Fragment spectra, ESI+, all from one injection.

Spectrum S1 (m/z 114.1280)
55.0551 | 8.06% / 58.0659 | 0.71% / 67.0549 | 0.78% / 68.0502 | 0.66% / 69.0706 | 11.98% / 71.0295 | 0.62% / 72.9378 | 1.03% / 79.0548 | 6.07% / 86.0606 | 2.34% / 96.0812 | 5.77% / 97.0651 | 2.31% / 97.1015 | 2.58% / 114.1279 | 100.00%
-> Tentative composition C7H16N+. The call may need more than this one scan. (p = 0.76). RT 42.6 min.
Peak formulas, by exact mass: 114.1279: C7H16N+ (precursor); 97.1015: C7H13+ (loss of NH3); 69.0706: C5H9+ (loss of C2H7N); 58.0659: C3H8N+ (loss of C4H8); 55.0551: C4H7+ (loss of C3H9N)

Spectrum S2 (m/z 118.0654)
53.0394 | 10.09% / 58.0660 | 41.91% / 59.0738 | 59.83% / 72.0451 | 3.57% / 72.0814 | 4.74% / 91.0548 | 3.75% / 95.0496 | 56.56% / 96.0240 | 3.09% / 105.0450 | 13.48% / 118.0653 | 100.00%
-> Tentative composition C8H8N+. The call may need more than this one scan. RT 42.7 min.

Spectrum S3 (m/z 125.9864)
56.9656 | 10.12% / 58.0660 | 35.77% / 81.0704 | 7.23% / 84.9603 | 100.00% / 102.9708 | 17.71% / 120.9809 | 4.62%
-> Likely calcium adduct ion: CaC3H4NO2+. (p = 0.65). RT 42.7 min.

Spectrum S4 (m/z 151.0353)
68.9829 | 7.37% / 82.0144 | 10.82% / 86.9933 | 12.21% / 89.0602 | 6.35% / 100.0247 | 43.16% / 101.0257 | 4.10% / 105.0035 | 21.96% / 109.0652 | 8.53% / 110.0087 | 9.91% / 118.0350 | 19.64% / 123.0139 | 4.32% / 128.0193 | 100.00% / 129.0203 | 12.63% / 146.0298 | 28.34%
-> Likely magnesium adduct ion: MgC5H7N2O2+. (p = 0.79). RT 42.7 min.

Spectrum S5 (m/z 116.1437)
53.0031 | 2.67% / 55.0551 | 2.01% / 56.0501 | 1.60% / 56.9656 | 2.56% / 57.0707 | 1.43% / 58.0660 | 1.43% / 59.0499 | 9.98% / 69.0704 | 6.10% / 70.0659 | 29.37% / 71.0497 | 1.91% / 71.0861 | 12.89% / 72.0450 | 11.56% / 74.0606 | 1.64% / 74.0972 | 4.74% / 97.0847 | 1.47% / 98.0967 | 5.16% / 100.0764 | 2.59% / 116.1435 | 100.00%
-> Tentative composition C7H18N+. The call may need more than this one scan. RT 42.7 min.

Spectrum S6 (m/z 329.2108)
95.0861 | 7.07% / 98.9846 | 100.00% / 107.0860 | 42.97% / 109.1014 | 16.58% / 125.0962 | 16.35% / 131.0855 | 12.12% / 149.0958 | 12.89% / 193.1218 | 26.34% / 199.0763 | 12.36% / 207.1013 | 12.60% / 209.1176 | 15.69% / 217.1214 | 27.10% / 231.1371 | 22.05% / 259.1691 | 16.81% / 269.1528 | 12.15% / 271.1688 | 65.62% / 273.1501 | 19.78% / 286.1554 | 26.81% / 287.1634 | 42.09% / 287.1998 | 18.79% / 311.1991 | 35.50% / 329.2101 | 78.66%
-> Likely formula C21H28O3 ([M+H]+, ion C21H29O3+). Class: Benzopyrans. (p = 0.82). RT 42.7 min.
Ranked candidates for C21H28O3 [M+H]+: CCCCCc1cc(O)c2c(c1)OC(C)(C)C1=C2C(=O)C(C)CC1 0.08; CCCCCc1cc(O)c2c(c1)OC(C)(C)C1=C2CC(C)CC1=O 0.08; something else 0.84
Peak formulas, by exact mass: 329.2101: C21H29O3+ (precursor); 287.1998: C19H27O2+ (loss of C2H2O); 287.1634: C18H23O3+ (loss of C3H6); 286.1554: C18H22O3+•; 271.1688: C18H23O2+ (loss of C3H6O); 269.1528: C18H21O2+ (loss of C3H8O); 259.1691: C17H23O2+ (loss of C4H6O); 231.1371: C15H19O2+ (loss of C6H10O); 217.1214: C14H17O2+; 209.1176: C12H17O3+; 207.1013: C12H15O3+; 199.0763: C13H11O2+; 193.1218: C12H17O2+; 149.0958: C10H13O+; 131.0855: C10H11+; 125.0962: C8H13O+; 109.1014: C8H13+; 107.0860: C8H11+; 95.0861: C7H11+

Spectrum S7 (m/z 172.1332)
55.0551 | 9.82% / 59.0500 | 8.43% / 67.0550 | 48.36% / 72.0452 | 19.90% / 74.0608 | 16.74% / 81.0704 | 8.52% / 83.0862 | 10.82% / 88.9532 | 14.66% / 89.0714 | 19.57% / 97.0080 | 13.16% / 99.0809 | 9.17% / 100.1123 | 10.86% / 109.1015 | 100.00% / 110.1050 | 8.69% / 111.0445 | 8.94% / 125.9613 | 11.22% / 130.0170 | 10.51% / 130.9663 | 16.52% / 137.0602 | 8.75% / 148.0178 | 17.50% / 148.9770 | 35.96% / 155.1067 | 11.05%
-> Likely formula C9H14O2 ([M+NH4]+, ion C9H18NO2+). This scan alone may not settle the call. (p = 0.87). RT 42.7 min.
Peak formulas, by exact mass: 155.1067: C9H15O2+ (loss of NH3); 109.1015: C8H13+ (loss of CH5NO2); 99.0809: C6H11O+ (loss of C3H7NO); 83.0862: C6H11+ (loss of C3H7NO2); 81.0704: C6H9+ (loss of C3H9NO2); 67.0550: C5H7+; 59.0500: C3H7O+; 55.0551: C4H7+

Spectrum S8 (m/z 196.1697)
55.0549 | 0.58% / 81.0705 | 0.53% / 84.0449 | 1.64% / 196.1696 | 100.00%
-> Likely formula C12H21NO ([M+H]+, ion C12H22NO+). (p = 0.78). RT 42.7 min.
Ranked candidates for C12H23NO2 [M+H-H2O]+: N-hydroxydodec-2-enamide, CCCCCCCCCC=CC(=O)NO 0.07; something else 0.93
Peak formulas, by exact mass: 196.1696: C12H22NO+ (precursor); 84.0449: C4H6NO+; 81.0705: C6H9+; 55.0549: C4H7+

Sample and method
Species named by the depositors: Water
Preparation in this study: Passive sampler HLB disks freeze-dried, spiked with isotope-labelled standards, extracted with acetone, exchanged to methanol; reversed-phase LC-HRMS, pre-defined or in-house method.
Method: in-house method, reversed-phase LC-HRMS
Material: river water passive sampler extract
